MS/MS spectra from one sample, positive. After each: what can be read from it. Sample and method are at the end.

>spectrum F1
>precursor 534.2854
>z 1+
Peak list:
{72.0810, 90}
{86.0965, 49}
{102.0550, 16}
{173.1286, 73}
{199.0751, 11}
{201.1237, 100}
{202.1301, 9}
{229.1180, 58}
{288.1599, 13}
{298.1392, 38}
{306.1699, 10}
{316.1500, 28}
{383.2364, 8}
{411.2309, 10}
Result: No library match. Formula: undetermined. By mass alone: 102.0550 C4H8NO2+, 86.0965 C5H12N+, 72.0810 C4H10N+. Observed at 1.2 min.

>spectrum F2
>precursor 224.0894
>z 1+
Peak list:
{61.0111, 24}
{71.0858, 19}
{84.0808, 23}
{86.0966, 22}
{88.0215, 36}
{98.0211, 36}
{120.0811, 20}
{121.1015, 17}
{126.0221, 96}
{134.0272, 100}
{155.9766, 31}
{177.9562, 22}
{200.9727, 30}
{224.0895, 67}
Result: Ion formula C9H15NNaO4+; adduct and structure open. Another ion of the same compound would help confirm this. Some main peaks are unassigned, so the spectrum may be mixed. Observed at 1.7 min.

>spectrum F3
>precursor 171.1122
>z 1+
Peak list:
{69.0702, 39} (C5H9+)
{70.0655, 8} (C4H8N+)
{72.0446, 15} (C3H6NO+)
{72.0810, 7} (C4H10N+)
{75.0555, 11} (C2H7N2O+)
{76.0395, 30} (C2H6NO2+)
{84.0809, 7} (C5H10N+)
{86.0965, 100} (C5H12N+)
{89.0710, 22} (C3H9N2O+)
{116.0707, 12} (C5H10NO2+)
{126.0915, 11} (C7H12NO+)
{128.9510, 12}
{143.1181, 28} (C7H15N2O+)
{146.9615, 11}
Result: Likely formula C8H14N2O2 ([M+H]+, ion C8H15N2O2+). Class: Carboxylic acids and derivatives. Observed at 0.6 min.

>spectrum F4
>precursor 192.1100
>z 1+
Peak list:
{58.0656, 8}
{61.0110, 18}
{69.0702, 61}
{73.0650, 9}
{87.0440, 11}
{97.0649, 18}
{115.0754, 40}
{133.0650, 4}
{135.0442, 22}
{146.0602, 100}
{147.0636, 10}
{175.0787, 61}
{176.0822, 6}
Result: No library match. Formula: undetermined. By mass alone: 73.0650 C4H9O+, 69.0702 C5H9+, 58.0656 C3H8N+. Observed at 1.7 min.

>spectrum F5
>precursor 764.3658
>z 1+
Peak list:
{60.0448, 23} (C2H6NO+)
{70.0654, 44} (C4H8N+)
{72.0811, 22} (C4H10N+)
{84.0453, 31} (C4H6NO+)
{86.0965, 100} (C5H12N+)
{102.0550, 78} (C4H8NO2+)
{157.0609, 34} (C6H9N2O3+)
{173.1286, 32} (C8H17N2O2+)
{199.0719, 35}
{201.1237, 22} (C9H17N2O3+)
{217.0820, 24} (C8H13N2O5+)
{241.0822, 21}
{286.1077, 27}
{328.1148, 22}
Result: Likely formula C31H53N7O15 ([M+H]+, ion C31H54N7O15+). Observed at 2.4 min.

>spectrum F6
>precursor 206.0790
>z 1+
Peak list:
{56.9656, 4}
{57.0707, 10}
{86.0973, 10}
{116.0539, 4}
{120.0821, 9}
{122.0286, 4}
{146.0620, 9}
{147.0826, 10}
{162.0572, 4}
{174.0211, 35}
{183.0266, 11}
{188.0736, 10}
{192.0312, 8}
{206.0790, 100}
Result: Ion formula C9H13NNaO3+; adduct and structure open. Another ion of the same compound would help confirm this. Observed at 2.2 min.

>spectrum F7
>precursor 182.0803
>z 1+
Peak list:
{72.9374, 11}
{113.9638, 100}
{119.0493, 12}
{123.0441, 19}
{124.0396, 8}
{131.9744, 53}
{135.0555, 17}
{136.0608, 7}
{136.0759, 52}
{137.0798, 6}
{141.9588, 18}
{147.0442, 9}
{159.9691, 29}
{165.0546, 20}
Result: Ion formula C9H12NO3+; adduct and structure open. Some main peaks are unassigned, so the spectrum may be mixed. Observed at 1.0 min.

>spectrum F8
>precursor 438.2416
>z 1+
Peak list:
{70.0654, 64} (C4H8N+)
{72.0810, 55} (C4H10N+)
{86.0965, 100} (C5H12N+)
{110.0713, 35} (C5H8N3+)
{116.0706, 18} (C5H10NO2+)
{120.0808, 24} (C8H10N+)
{147.0441, 59} (C9H7O2+)
{183.1493, 35} (C10H19N2O+)
{204.1021, 68} (C12H14NO2+)
{211.1442, 44} (C11H19N2O2+)
{229.1544, 14} (C11H21N2O3+)
{257.1646, 17} (C16H21N2O+)
{292.2012, 40} (C16H26N3O2+)
{438.2374, 29} (precursor)
Result: [M+H]+ of C25H31N3O4; best candidate, uncertain: Dicoumaroyl Spermidine, O=C(C=Cc1ccc(O)cc1)NCCCCNCCCNC(=O)C=Cc1ccc(O)cc1. Observed at 2.6 min.
Chance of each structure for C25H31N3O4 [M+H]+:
Dicoumaroyl Spermidine, O=C(C=Cc1ccc(O)cc1)NCCCCNCCCNC(=O)C=Cc1ccc(O)cc1 (63%)
O=C1CC(c2ccc(O)cc2)NCCCN(C(=O)C=Cc2ccc(O)cc2)CCCCN1 (5%)
NCCCNCCCCN(C(=O)C=Cc1ccc(O)cc1)C(=O)C=Cc1ccc(O)cc1 (3%)
none of these (29%)

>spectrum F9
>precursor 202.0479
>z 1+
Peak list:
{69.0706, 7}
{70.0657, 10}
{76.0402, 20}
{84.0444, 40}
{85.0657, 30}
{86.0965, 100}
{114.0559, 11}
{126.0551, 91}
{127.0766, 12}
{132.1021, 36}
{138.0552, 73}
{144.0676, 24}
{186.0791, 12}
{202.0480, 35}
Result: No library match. Formula: undetermined. By mass alone: 138.0552 C7H8NO2+, 114.0559 C5H8NO2+, 84.0444 C4H6NO+, 76.0402 C2H6NO2+. Observed at 1.6 min.

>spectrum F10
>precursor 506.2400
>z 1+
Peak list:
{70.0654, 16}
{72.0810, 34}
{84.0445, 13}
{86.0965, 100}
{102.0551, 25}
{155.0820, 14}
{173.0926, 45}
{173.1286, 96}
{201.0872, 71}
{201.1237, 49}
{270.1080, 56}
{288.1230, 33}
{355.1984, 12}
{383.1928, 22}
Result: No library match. Formula: undetermined. By mass alone: 102.0551 C4H8NO2+, 86.0965 C5H12N+, 84.0445 C4H6NO+, 72.0810 C4H10N+, 70.0654 C4H8N+. Observed at 0.7 min.

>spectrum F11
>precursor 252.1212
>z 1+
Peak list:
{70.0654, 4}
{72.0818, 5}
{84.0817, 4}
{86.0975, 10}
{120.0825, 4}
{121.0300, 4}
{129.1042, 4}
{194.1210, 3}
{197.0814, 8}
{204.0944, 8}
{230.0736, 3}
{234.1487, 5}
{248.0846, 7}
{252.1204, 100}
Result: Ion formula C11H19NNaO4+; adduct and structure open. Another ion of the same compound would help confirm this. Observed at 2.3 min.

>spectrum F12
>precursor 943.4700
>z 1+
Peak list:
{70.0654, 51} (C4H8N+)
{72.0810, 16} (C4H10N+)
{86.0965, 12} (C5H12N+)
{102.0550, 8} (C4H8NO2+)
{127.0867, 11} (C6H11N2O+)
{155.0815, 60} (C7H11N2O2+)
{186.1238, 20} (C8H16N3O2+)
{187.0715, 7} (C7H11N2O4+)
{197.1288, 7} (C10H17N2O2+)
{256.1287, 15} (C11H18N3O4+)
{284.1234, 100} (C12H18N3O5+)
{285.1264, 14}
{369.2131, 18}
{397.2082, 26}
Result: Likely formula C40H66N10O16 ([M+H]+, ion C40H67N10O16+). Observed at 2.2 min.

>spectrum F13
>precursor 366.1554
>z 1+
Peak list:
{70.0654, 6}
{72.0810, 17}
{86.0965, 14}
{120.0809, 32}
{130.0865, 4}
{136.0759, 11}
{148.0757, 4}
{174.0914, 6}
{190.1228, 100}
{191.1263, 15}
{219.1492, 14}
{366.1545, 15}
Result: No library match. Formula: undetermined. Precursor loses C6H8O6 to 190.1228. By mass alone: 136.0759 C8H10NO+, 120.0809 C8H10N+, 86.0965 C5H12N+, 72.0810 C4H10N+, 70.0654 C4H8N+. Observed at 1.6 min.

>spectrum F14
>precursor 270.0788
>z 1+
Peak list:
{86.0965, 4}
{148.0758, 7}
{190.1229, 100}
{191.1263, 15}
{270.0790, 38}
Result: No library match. Ranked ion formulas (unconfirmed): C12H16NO4S+ (86% of fragment height). Top candidate: [M+H]+ of C12H15NO4S. If C12H16NO4S+: main product ions: 190.1229 C12H16NO+, 148.0758 C9H10NO+, 86.0965 C5H12N+. Precursor loses SO3 to 190.1229. Observed at 2.2 min.

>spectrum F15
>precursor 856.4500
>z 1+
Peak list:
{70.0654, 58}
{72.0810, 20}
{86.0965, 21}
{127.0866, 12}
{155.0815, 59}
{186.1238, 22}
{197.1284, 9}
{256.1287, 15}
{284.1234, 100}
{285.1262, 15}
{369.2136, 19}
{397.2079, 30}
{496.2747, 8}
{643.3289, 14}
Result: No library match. Formula: undetermined. By mass alone: 86.0965 C5H12N+, 72.0810 C4H10N+, 70.0654 C4H8N+. Observed at 2.3 min.

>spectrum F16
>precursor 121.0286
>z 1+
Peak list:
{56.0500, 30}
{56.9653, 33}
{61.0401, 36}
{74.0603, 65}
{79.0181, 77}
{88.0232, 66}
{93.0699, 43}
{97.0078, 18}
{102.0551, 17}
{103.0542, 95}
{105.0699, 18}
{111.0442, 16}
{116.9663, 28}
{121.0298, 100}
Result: Tentative composition C7H5O2+. May be an in-source fragment. Observed at 0.9 min.

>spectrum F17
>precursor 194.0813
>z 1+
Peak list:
{56.9652, 5}
{58.0656, 9} (C3H8N+)
{76.0395, 74} (C2H6NO2+)
{91.0542, 100} (C7H7+)
{92.0576, 12}
{131.9970, 5}
{133.1017, 4}
{135.0443, 30} (C8H7O2+)
{150.0075, 44}
{168.0179, 22}
{194.0808, 6} (precursor)
Result: [M+H]+ of C10H11NO3; best candidate, uncertain: Phenylacetylglycine, O=C(O)CNC(=O)Cc1ccccc1. The call may need more than this one scan. Observed at 2.2 min.
Chance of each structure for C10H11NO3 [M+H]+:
Phenylacetylglycine, O=C(O)CNC(=O)Cc1ccccc1 (54%)
none of these (46%)

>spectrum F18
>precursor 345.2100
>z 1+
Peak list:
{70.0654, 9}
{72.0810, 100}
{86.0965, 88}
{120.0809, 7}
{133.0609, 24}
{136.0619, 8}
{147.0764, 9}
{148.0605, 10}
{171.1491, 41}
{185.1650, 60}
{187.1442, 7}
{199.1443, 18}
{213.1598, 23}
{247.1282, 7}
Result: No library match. Formula: undetermined. By mass alone: 147.0764 C5H11N2O3+, 120.0809 C8H10N+, 86.0965 C5H12N+, 72.0810 C4H10N+, 70.0654 C4H8N+. Observed at 0.5 min.

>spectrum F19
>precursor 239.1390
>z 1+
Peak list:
{70.0659, 23} (C4H8N+)
{72.0816, 19} (C4H10N+)
{76.0395, 100} (C2H6NO2+)
{84.0452, 15} (C4H6NO+)
{84.0808, 26} (C5H10N+)
{86.0965, 39} (C5H12N+)
{91.0542, 72} (C7H7+)
{103.0401, 16}
{111.0928, 23}
{120.0810, 38} (C8H10N+)
{147.0804, 31} (C10H11O+)
{154.0997, 21}
{181.0900, 22}
{194.0814, 50} (C10H12NO3+)
Result: Tentative composition C12H19N2O3+. Observed at 2.0 min.

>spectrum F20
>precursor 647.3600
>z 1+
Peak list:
{70.0654, 18} (C4H8N+)
{72.0810, 24} (C4H10N+)
{86.0965, 100} (C5H12N+)
{87.0997, 6}
{102.0549, 6} (C4H8NO2+)
{173.1286, 9} (C8H17N2O2+)
{185.1649, 41} (C10H21N2O+)
{199.0714, 10} (C8H11N2O4+)
{201.1237, 12} (C9H17N2O3+)
{213.1599, 25} (C11H21N2O2+)
{215.1393, 6} (C10H19N2O3+)
{217.0820, 6} (C8H13N2O5+)
{229.1184, 6}
{312.1603, 5} (C19H22NO3+)
Result: Likely formula C28H50N6O11 ([M+H]+, ion C28H51N6O11+). Observed at 2.0 min.

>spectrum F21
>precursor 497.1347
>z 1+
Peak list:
{70.0654, 76} (C4H8N+)
{72.0810, 62} (C4H10N+)
{76.0217, 60} (C2H6NS+)
{84.0445, 21} (C4H6NO+)
{86.0965, 100} (C5H12N+)
{110.0715, 28} (C5H8N3+)
{120.0809, 28} (C8H10N+)
{130.0500, 67} (C5H8NO3+)
{136.0759, 22} (C8H10NO+)
{148.0394, 36} (C8H6NO2+)
{172.0603, 26} (C7H10NO4+)
{189.0328, 28}
{247.0742, 20}
{275.0691, 63}
Result: Likely formula C20H24N4O9S ([M+H]+, ion C20H25N4O9S+). Observed at 2.3 min.
Chance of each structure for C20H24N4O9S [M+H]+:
CC(=O)NC(CCC(=O)NC(CSC(=O)c1ccccc1NC=O)C(=O)NCC(=O)O)C(=O)O (in silico) (17%)
none of these (83%)

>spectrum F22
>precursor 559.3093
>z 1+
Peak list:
{70.0654, 24} (C4H8N+)
{72.0810, 24} (C4H10N+)
{84.0444, 20} (C4H6NO+)
{86.0965, 100} (C5H12N+)
{101.0710, 41} (C4H9N2O+)
{102.0550, 9} (C4H8NO2+)
{120.0808, 10} (C8H10N+)
{143.1181, 10} (C7H15N2O+)
{185.1651, 12} (C10H21N2O+)
{197.1289, 12} (C10H17N2O2+)
{201.1236, 59} (C9H17N2O3+)
{215.1388, 9} (C10H19N2O3+)
{229.1180, 20} (C10H17N2O4+)
{357.1766, 17} (C15H25N4O6+)
Result: Likely formula C24H42N6O9 ([M+H]+, ion C24H43N6O9+). Observed at 2.3 min.
Chance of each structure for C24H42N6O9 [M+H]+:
CC(C)CC(NC(=O)C(N)CC(=O)O)C(=O)NC(CCC(N)=O)C(=O)NC(CC(C)C)C(=O)NC(C)C(=O)O (in silico) (10%)
none of these (90%)

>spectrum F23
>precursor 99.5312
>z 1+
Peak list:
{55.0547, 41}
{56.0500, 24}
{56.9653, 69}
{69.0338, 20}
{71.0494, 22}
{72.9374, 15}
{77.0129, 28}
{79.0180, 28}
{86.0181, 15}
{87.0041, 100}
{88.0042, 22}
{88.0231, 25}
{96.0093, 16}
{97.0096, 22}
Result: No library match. Formula: undetermined. Observed at 0.6 min.

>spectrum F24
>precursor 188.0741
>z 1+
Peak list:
{57.0703, 10} (C4H9+)
{58.9954, 15} (C2H3S+)
{76.0395, 6} (C2H6NO2+)
{84.0809, 90} (C5H10N+)
{85.0842, 6}
{86.0059, 10} (C3H4NS+)
{86.0965, 8} (C5H12N+)
{86.9899, 18} (C3H3OS+)
{105.0005, 20} (C3H5O2S+)
{142.0687, 56} (C7H12NS+)
{143.0724, 6}
{146.0602, 9}
{162.0549, 28}
{188.0741, 100} (precursor)
Result: Likely formula C8H13NO2S ([M+H]+, ion C8H14NO2S+). Class: Carboxylic acids and derivatives. Observed at 1.5 min.

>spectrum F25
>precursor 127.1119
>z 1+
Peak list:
{57.0340, 100} (C3H5O+)
{58.0373, 5}
{67.0546, 8} (C5H7+)
{81.0700, 6} (C6H9+)
{82.0652, 21}
{84.0445, 7}
{84.9598, 6}
{109.1013, 51} (C8H13+)
{110.0238, 7}
{110.0600, 6}
{110.1045, 6}
{127.1119, 43} (precursor)
Result: Likely formula C8H14O ([M+H]+, ion C8H15O+). Class: Organooxygen compounds. Observed at 2.2 min.
Chance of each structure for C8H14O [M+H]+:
octenal, CCCCCC=CC=O (48%)
oct-6-en-3-one, CC=CCCC(=O)CC (7%)
5-methylhept-2-enal, CCC(C)CC=CC=O (3%)
none of these (42%)

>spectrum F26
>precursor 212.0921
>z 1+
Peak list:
{76.0395, 40} (C2H6NO2+)
{86.0966, 5}
{109.0649, 100} (C7H9O+)
{110.0681, 10}
{137.0599, 4} (C8H9O2+)
{153.0546, 10} (C8H9O3+)
{166.0863, 4} (C9H12NO2+)
Result: A weak lead: FA 8:3;O amide of glycine, C10H13NO4, [M+H]+. Observed at 2.6 min.

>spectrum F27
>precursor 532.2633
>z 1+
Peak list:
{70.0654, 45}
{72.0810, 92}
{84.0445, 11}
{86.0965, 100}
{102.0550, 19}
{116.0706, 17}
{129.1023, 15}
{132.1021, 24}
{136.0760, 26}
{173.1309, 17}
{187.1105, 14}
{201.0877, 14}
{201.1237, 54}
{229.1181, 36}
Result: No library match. Formula: undetermined. By mass alone: 136.0760 C8H10NO+, 116.0706 C5H10NO2+, 102.0550 C4H8NO2+, 86.0965 C5H12N+, 84.0445 C4H6NO+, 72.0810 C4H10N+, 70.0654 C4H8N+. Observed at 1.7 min.

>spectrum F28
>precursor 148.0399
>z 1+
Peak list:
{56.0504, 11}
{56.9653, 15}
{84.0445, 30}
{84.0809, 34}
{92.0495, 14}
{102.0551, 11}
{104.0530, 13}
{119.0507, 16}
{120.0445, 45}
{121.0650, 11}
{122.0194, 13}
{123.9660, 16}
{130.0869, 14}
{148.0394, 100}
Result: Tentative composition C8H6NO2+. The call may need more than this one scan. Observed at 2.6 min.

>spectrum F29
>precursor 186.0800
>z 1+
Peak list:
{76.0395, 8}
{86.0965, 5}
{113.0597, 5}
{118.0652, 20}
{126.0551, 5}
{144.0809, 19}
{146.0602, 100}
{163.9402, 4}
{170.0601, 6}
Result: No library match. Formula: undetermined. By mass alone: 144.0809 C10H10N+, 118.0652 C8H8N+. Observed at 0.9 min.

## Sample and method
Organism or sample type: Mus musculus
Instrument: Q Exactive
Sample: health: obstructive sleep apnea model; genotype: Ldlr knockout; method: RPLC positive mode Q Exactive; time: age 10.5 weeks; material: feces; treatment: intermittent hypoxia and hypercapnia; medium: high-fat diet
Study: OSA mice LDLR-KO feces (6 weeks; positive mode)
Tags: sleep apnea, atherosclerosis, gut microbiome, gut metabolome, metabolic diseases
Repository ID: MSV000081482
